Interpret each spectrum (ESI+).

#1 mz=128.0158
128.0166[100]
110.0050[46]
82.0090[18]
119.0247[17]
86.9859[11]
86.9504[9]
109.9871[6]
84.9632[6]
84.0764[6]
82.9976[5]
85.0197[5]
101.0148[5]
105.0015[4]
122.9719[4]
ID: Ion formula C5H6NOS+; adduct and structure open. A better scan would help confirm this. Retention time: 0.2 min.

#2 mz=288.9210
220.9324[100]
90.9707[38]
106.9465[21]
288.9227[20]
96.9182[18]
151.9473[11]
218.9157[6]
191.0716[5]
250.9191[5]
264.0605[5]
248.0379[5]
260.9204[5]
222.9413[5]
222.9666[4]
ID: Likely inorganic or metal-containing ion. A better scan would help confirm this. Confidence 0.78. Retention time: 0.2 min.

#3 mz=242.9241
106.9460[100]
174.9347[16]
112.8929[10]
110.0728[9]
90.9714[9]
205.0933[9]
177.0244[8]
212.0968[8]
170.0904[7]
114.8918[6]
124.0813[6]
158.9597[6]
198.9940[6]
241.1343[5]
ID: Likely inorganic or metal-containing ion. Confidence 0.80. Retention time: 0.2 min.

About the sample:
Source: Homo sapiens
Instrument: maXis
Material: urine
Clinical group: healthy
Data set: DrugMetabolism
Repository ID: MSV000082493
